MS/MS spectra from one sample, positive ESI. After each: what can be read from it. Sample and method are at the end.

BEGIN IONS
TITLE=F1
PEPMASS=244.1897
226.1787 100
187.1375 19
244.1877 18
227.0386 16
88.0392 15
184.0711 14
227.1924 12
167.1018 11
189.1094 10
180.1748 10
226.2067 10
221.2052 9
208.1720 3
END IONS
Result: Tentative composition C13H26NO3+. Eluted at 4.1 min.
Peak formulas, by exact mass: 244.1877 C13H26NO3+ (precursor); 226.1787 C13H24NO2+ (loss of H2O); 180.1748 C12H22N+ (loss of CH2O2 + H2O); 88.0392 C3H6NO2+ (loss of C10H20O)

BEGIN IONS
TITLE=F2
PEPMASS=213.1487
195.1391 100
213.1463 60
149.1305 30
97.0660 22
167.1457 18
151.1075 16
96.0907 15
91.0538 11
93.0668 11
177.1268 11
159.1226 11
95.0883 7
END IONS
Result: Ion formula C12H21O3+; adduct and structure open. This scan alone may not settle the call. Eluted at 4.2 min.

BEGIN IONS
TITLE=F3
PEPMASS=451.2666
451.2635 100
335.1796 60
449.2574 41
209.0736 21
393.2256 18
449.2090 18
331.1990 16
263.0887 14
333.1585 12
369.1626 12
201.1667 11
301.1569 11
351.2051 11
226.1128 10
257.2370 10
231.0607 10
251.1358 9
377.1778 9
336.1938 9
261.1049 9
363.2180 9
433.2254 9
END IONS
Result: Tentative composition C23H40NaO7+. This spectrum alone may not be enough to confirm it. Eluted at 4.0 min.

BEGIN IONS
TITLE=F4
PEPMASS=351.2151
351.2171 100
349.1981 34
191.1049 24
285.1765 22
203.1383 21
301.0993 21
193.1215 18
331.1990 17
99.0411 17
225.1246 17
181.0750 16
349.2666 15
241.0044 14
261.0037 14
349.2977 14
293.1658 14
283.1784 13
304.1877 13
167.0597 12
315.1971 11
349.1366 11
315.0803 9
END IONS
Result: Ion formula C20H31O5+; adduct and structure open. This scan alone may not settle the call. Some main peaks are unassigned, so the spectrum may be mixed. Eluted at 4.1 min.

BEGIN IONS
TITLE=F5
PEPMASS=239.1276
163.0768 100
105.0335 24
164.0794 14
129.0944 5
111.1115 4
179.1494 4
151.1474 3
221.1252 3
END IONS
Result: Ion formula C13H19O4+; adduct and structure open. This scan alone may not settle the call. Eluted at 4.1 min.

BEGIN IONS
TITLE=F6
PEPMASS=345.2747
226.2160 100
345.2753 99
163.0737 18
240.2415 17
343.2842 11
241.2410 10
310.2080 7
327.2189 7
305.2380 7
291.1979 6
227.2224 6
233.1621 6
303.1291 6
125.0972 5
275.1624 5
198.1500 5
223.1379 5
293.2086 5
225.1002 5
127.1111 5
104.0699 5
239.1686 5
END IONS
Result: Tentatively CCCCCCCCCCCC(=O)NCCN(CCO)CC(=O)O or a related isomer (C18H36N2O4, [M+H]+). This scan alone may not settle the call. Eluted at 4.6 min.
Peak formulas, by exact mass: 345.2753 C18H37N2O4+ (precursor); 226.2160 C14H28NO+ (loss of C4H9NO3); 198.1500 C11H20NO2+ (loss of C7H17NO2); 127.1111 C8H15O+; 125.0972 C8H13O+; 104.0699 C4H10NO2+
Ranked candidates for C18H36N2O4 [M+H]+: CCCCCCCCCCCC(=O)NCCN(CCO)CC(=O)O (62%); none of these (38%)

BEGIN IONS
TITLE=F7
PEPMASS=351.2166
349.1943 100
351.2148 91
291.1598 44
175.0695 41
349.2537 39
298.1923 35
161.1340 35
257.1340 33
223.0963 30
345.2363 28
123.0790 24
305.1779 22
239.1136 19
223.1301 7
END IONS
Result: Ion formula C20H31O5+; adduct and structure open. This scan alone may not settle the call. Eluted at 4.1 min.

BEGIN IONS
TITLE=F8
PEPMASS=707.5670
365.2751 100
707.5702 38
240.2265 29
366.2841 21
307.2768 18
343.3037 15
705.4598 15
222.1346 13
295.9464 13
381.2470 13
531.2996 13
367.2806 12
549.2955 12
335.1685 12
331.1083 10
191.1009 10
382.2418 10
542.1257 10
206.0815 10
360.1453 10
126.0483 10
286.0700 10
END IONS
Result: Ion formula C38H76N4NaO6+; adduct and structure open. This scan alone may not settle the call. Eluted at 4.7 min.
Peak formulas, by exact mass: 707.5702 C38H76N4NaO6+ (precursor); 366.2841 C18H40NO6+; 343.3037 C18H39N4O2+; 222.1346 C9H20NO5+; 206.0815 C11H12NO3+; 191.1009 C7H15N2O4+

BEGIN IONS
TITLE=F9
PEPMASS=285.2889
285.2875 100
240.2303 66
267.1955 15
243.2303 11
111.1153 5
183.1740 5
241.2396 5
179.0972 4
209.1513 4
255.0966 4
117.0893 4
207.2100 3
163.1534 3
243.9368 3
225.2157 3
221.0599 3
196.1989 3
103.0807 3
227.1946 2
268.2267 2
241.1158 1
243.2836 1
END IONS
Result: Tentative composition C17H37N2O+. Eluted at 4.8 min.
Peak formulas, by exact mass: 285.2875 C17H37N2O+ (precursor); 240.2303 C15H30NO+ (loss of C2H7N); 207.2100 C15H27+ (loss of C2H10N2O); 183.1740 C12H23O+ (loss of C5H14N2); 111.1153 C8H15+ (loss of C9H22N2O)
Ranked candidates for C17H36N2O [M+H]+: N-[3-(Dimethylamino)propyl]dodecanamide, CCCCCCCCCCCC(=O)NCCCN(C)C (12%); N-[2-(dimethylamino)ethyl]tridecanamide, CCCCCCCCCCCCC(=O)NCCN(C)C (6%); none of these (82%)

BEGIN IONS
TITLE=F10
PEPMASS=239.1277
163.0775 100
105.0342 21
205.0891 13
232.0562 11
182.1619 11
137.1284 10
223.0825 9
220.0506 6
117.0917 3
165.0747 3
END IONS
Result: Ion formula C13H19O4+; adduct and structure open. This scan alone may not settle the call. Some main peaks are unassigned, so the spectrum may be mixed. Eluted at 4.1 min.

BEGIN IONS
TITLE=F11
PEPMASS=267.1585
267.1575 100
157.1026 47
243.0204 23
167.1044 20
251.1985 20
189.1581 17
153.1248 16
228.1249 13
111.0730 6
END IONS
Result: Tentative composition C15H23O4+. Eluted at 4.0 min.

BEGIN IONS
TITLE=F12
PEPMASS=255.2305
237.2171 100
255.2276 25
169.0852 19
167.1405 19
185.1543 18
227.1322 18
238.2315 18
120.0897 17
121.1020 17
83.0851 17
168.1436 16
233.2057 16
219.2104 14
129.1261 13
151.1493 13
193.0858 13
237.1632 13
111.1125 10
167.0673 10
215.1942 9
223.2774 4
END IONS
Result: Ion C16H31O2+, likely [M+H]+ of C16H30O2; structure open. Eluted at 4.2 min.

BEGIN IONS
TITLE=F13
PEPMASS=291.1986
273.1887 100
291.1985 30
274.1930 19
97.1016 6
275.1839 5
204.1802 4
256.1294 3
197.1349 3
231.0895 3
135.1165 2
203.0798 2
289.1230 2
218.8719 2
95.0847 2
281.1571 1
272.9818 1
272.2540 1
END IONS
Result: Ion C15H31O3S+, likely [M+H]+ of C15H30O3S; structure open. Eluted at 4.7 min.
Peak formulas, by exact mass: 291.1985 C15H31O3S+ (precursor); 273.1887 C15H29O2S+ (loss of H2O); 97.1016 C7H13+ (loss of C8H18O3S)

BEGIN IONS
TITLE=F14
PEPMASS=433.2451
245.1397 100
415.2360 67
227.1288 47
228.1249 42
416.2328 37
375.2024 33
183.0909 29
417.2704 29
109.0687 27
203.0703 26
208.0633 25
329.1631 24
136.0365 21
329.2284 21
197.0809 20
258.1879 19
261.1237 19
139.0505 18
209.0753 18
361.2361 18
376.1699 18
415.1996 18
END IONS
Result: Ion formula C21H37O9+; adduct and structure open. This scan alone may not settle the call. Eluted at 4.3 min.

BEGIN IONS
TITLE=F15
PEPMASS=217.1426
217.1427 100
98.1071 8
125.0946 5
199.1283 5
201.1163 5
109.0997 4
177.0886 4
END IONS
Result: Tentative composition C11H21O4+. Eluted at 4.3 min.

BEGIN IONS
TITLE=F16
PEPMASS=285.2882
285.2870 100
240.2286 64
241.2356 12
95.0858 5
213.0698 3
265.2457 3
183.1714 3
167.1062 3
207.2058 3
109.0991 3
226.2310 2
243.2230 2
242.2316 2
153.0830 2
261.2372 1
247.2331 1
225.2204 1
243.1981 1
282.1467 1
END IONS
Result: Ion formula C17H37N2O+; adduct and structure open. This scan alone may not settle the call. Eluted at 4.7 min.

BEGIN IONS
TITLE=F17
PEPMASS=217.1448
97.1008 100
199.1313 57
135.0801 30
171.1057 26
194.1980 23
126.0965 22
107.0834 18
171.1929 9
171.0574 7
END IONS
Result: Formula candidates: C11H21O4+ (score 0.75, explains 48%). If right, neutral C11H20O4, [M+H]+. Under C11H21O4+: fragment formulas: 199.1313 C11H19O3+, 135.0801 C9H11O+, 97.1008 C7H13+. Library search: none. Eluted at 4.3 min.

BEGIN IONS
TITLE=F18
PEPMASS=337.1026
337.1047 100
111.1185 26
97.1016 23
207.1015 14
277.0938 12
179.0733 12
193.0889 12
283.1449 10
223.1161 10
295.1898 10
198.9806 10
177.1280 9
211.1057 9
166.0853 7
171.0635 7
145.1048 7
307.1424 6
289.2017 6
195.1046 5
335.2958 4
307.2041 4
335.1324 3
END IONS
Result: Tentative composition C18H18NaO5+. Another ion of the same compound would help confirm this. Eluted at 4.8 min.

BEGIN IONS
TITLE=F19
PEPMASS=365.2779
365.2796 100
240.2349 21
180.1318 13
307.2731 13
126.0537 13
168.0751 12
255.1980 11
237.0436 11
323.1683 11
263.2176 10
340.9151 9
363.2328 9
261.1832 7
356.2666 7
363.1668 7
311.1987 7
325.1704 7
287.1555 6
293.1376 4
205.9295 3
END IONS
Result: Ion formula C19H38N2NaO3+; adduct and structure open. Eluted at 4.7 min.

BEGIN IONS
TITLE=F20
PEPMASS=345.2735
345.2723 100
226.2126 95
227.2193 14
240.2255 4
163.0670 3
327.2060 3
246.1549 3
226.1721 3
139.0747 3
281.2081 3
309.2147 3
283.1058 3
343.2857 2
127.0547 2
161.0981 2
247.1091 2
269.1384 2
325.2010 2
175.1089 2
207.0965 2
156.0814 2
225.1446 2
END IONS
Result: Tentative composition C18H37N2O4+. This scan alone may not settle the call. Eluted at 4.5 min.

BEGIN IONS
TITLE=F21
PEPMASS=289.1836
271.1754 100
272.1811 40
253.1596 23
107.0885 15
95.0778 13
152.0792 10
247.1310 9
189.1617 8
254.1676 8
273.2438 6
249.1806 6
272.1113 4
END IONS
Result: Tentative composition C15H29O3S+. This scan alone may not settle the call. Eluted at 4.5 min.

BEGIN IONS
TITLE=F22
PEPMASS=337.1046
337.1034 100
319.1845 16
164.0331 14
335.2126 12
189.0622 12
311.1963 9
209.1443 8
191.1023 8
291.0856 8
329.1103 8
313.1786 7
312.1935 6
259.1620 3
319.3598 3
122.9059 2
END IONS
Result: Tentative composition C18H18NaO5+. Another ion of the same compound would help confirm this. Eluted at 4.1 min.

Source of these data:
Source: Homo sapiens
Mass spectrometer: maXis
Preparation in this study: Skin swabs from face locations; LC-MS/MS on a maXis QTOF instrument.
Sample: material: facial skin swab; treatment: Colgate facial cleanser; time: day 14, 24 hours after use
Title: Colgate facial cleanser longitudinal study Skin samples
Keywords: Facial cleanser, skin, temporal
Repository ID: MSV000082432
